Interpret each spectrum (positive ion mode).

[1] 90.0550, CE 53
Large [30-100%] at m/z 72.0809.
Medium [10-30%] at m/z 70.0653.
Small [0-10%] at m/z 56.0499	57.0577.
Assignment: Composition C3H8NO2+; not identified further. Much of the strong signal is not assigned to this ion. The spectrum may be mixed. Retention 25.5 min.

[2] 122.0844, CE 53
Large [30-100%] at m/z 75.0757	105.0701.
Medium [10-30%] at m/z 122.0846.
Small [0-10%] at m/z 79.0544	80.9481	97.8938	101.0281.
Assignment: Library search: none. No formula scored well. The spectrum may be mixed. Retention 25.5 min.

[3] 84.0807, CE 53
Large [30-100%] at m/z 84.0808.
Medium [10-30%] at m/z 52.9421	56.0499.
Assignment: C5H10N+; most likely C5H9N as [M+H]+. No structure assigned. A better scan would help confirm this. Estimated probability 0.72. The spectrum may be mixed. Retention 25.5 min.
Peak formulas, by exact mass: 84.0808 precursor | 56.0499 C3H6N+ (C2H4 lost)
Ranked candidates for C5H9N [M+H]+: Pentanenitrile, CCCCC#N (0.14) | 2-Methylbutyronitrile, CCC(C)C#N (0.05) | other (0.81)

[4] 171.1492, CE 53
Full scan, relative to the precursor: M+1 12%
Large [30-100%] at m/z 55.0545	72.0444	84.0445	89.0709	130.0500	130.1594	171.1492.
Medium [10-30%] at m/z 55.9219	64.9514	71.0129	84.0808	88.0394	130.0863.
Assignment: Tentatively 3-Cyclohexyl-1,1-dimethylurea, CN(C)C(=O)NC1CCCCC1 (C9H18N2O, [M+H]+). Estimated probability 0.60. Retention 25.5 min.
Peak formulas, by exact mass: 171.1492 precursor | 89.0709 C3H9N2O+ (C6H10 lost) | 84.0808 C5H10N+ (C4H9NO lost) | 84.0445 C4H6NO+ (C5H13N lost) | 72.0444 C3H6NO+ (C6H13N lost) | 55.0545 C4H7+
Ranked candidates for C9H18N2O [M+H]+: 3-Cyclohexyl-1,1-dimethylurea, CN(C)C(=O)NC1CCCCC1 (0.60) | N,N,4,4,6-pentamethyl-5,6-dihydro-1,3-oxazin-2-amine, CC1CC(C)(C)N=C(N(C)C)O1 (0.10) | other (0.30)

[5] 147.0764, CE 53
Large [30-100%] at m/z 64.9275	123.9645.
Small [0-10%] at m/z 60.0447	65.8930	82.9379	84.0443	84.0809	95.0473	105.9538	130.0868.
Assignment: Composition C5H11N2O3+; not identified further. Much of the strong signal is not assigned to this ion. The spectrum may be mixed. Retention 25.5 min.

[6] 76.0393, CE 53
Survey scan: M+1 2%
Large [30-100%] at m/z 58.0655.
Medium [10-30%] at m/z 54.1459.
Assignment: Best ion formula, uncertain: C2H6NO2+. A better scan would help confirm this. Much of the strong signal is not assigned to this ion. Retention 25.5 min.

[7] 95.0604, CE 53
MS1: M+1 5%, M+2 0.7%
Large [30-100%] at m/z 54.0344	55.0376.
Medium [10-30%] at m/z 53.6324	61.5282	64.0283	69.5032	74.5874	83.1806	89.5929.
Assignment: Best ion formula, uncertain: C5H7N2+. Much of the strong signal is not assigned to this ion. Retention 25.5 min.

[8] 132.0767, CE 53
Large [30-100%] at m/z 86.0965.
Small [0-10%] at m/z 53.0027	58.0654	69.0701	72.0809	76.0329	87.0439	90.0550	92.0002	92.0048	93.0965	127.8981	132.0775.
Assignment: Composition C4H10N3O2+; not identified further. Much of the strong signal is not assigned to this ion. The spectrum may be mixed. Retention 25.5 min.

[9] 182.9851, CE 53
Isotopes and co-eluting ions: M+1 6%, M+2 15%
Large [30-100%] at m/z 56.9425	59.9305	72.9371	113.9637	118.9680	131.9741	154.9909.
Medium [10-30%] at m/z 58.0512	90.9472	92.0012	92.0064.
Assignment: Likely inorganic or metal-containing ion. Estimated probability 0.80. Retention 25.6 min.

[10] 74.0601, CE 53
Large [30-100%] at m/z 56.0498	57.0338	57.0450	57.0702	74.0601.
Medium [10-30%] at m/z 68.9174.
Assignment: C3H8NO+; most likely C3H7NO as [M+H]+. No structure assigned. A better scan would help confirm this. Estimated probability 0.90. The spectrum may be mixed. Retention 25.6 min.
Peak formulas, by exact mass: 74.0601 precursor | 57.0338 C3H5O+ (NH3 lost) | 56.0498 C3H6N+ (H2O lost)
Ranked candidates for C3H7NO [M+H]+: Dimethylformamide, CN(C)C=O (0.23) | N-Methylacetamide, CNC(C)=O (0.06) | Aminoacetone, CC(=O)CN (0.06) | Acetone oxime, CC(C)=NO (0.05) | Oxazolidine, C1COCN1 (0.04) | other (0.56)

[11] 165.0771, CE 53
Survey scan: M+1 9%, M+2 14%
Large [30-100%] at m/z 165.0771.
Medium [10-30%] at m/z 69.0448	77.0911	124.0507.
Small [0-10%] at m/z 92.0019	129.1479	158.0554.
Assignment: Composition C7H9N4O+; not identified further. A better scan would help confirm this. Retention 25.6 min.

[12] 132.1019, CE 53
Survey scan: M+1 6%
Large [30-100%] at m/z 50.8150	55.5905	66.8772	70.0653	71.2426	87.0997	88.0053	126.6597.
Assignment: Composition C6H14NO2+; not identified further. Much of the strong signal is not assigned to this ion. Retention 25.6 min.

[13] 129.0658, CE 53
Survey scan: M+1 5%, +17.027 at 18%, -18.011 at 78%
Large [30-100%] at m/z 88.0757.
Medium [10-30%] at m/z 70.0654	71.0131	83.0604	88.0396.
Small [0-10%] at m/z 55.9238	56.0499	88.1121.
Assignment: C5H9N2O2+; most likely C5H8N2O2 as [M+H]+. No structure assigned. Much of the strong signal is not assigned to this ion. Retention 25.6 min.

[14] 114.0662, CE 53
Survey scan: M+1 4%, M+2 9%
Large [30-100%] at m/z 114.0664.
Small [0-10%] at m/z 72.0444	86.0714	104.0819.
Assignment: Likely Creatinine, CN1CC(=O)NC1=N (C4H7N3O, [M+H]+). Estimated probability 0.71. Retention 25.6 min.
Peak formulas, by exact mass: 114.0664 precursor | 86.0714 C3H8N3+ (CO lost) | 72.0444 C3H6NO+ (CH2N2 lost)
Ranked candidates: Creatinine, CN1CC(=O)NC1=N as [M+H]+ (0.71) | Creatine, CN(CC(=O)O)C(=N)N as [M+H-H2O]+ (0.05) | other (0.24)

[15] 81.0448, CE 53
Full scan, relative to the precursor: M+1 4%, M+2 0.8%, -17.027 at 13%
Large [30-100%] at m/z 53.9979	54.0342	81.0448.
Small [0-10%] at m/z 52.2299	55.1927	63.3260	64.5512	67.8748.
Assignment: C4H5N2+; most likely C4H4N2 as [M+H]+. No structure assigned. Estimated probability 0.88. Retention 25.6 min.
Peak formulas, by exact mass: 81.0448 precursor | 54.0342 C3H4N+ (HCN lost)
Ranked candidates for C4H4N2 [M+H]+: Pyrimidine, c1cncnc1 (0.29) | Pyridazine, c1ccnnc1 (0.07) | Pyrazine, c1cnccn1 (0.07) | other (0.57)

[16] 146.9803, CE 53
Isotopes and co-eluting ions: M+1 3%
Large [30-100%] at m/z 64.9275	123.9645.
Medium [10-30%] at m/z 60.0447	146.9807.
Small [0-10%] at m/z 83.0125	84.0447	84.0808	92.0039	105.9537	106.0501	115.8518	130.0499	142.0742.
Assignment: Likely inorganic or metal-containing ion. Estimated probability 0.80. Retention 25.6 min.

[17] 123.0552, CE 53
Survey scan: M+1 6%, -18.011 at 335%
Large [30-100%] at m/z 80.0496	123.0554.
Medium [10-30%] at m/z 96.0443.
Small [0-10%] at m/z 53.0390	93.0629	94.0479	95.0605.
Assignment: Likely Nicotinamide, NC(=O)c1cccnc1 (C6H6N2O, [M+H]+). Class: Pyridines and derivatives. Estimated probability 0.88. Retention 25.7 min.
Peak formulas, by exact mass: 123.0554 precursor | 96.0443 C5H6NO+ (HCN lost) | 95.0605 C5H7N2+ (CO lost) | 80.0496 C5H6N+ (HNCO lost) | 53.0390 C4H5+ (C2H2N2O lost)
Ranked candidates for C6H6N2O [M+H]+: Nicotinamide, NC(=O)c1cccnc1 (0.88) | Isonicotinamide, NC(=O)c1ccncc1 (0.04) | other (0.08)

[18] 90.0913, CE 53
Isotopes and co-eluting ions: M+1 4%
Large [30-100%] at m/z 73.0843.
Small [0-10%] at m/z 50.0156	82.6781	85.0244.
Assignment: Best ion formula, uncertain: C4H12NO+. Much of the strong signal is not assigned to this ion. Retention 25.7 min.

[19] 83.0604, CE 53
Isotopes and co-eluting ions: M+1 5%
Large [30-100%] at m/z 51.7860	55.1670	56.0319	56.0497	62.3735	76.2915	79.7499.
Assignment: Composition C4H7N2+; not identified further. A better scan would help confirm this. Much of the strong signal is not assigned to this ion. Retention 25.7 min.

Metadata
Acquired on: Thermo Q Exactive Orbitrap
Study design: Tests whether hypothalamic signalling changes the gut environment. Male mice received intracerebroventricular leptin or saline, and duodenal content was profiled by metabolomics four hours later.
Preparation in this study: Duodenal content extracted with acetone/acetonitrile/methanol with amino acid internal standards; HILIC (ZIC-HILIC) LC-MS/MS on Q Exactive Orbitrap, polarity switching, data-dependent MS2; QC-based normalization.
Sample metadata: run type: pooled QC; sample source: Quality Control; treatment group: Quality Control; material: Duodenum
Project: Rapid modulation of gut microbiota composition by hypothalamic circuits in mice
